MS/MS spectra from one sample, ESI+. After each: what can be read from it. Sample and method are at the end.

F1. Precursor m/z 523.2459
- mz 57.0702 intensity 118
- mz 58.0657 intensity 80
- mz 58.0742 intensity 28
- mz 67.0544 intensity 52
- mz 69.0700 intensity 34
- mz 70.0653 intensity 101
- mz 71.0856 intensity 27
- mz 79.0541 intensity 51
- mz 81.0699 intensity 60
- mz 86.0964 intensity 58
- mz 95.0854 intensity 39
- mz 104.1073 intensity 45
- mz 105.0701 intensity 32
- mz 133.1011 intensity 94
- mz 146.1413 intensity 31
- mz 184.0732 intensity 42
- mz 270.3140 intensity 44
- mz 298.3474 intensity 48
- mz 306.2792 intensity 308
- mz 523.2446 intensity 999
Small ions: 133.1011 C10H13+, 105.0701 C8H9+, 104.1073 C5H14NO+, 95.0854 C7H11+, 86.0964 C5H12N+, 81.0699 C6H9+, 79.0541 C6H7+, 71.0856 C5H11+, 70.0653 C4H8N+, 69.0700 C5H9+, 67.0544 C5H7+, 58.0657 C3H8N+, 57.0702 C4H9+. Possible markers: 70.0653 (proline immonium). It comes off at 8.6 min.

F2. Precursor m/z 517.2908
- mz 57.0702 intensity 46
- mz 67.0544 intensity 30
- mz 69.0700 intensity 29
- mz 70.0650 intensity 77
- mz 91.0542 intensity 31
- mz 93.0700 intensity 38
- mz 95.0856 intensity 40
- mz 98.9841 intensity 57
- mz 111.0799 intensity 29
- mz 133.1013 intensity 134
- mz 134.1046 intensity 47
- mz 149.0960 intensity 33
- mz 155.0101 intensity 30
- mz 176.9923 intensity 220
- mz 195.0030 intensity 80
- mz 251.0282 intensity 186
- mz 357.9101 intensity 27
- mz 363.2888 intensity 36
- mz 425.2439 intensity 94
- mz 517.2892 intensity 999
Small ions: 149.0960 C10H13O+, 133.1013 C10H13+, 95.0856 C7H11+, 93.0700 C7H9+, 91.0542 C7H7+, 70.0650 C4H8N+, 69.0700 C5H9+, 67.0544 C5H7+, 57.0702 C4H9+. Possible markers: 70.0650 (proline immonium). It comes off at 8.6 min.

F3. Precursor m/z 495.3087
- mz 55.0545 intensity 46 C4H7+
- mz 57.0337 intensity 88 C3H5O+
- mz 67.0543 intensity 87 C5H7+
- mz 69.0699 intensity 58 C5H9+
- mz 81.0699 intensity 123 C6H9+
- mz 83.0855 intensity 44 C6H11+
- mz 95.0855 intensity 111 C7H11+
- mz 98.9842 intensity 999 H4O4P+
- mz 109.1013 intensity 59 C8H13+
- mz 155.0103 intensity 856 C3H8O5P+
- mz 173.0210 intensity 222 C3H10O6P+
- mz 229.0471 intensity 186 C6H14O7P+
Likely formula C24H47O8P ([M+H]+, ion C24H48O8P+). Likely class: Glycerophospholipids. It comes off at 8.7 min.

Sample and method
Species: Mus musculus
Instrument: Q Exactive
Sample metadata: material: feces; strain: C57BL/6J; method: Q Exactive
Study: Hyperglycemic Gut Antibiotic Resilience
MassIVE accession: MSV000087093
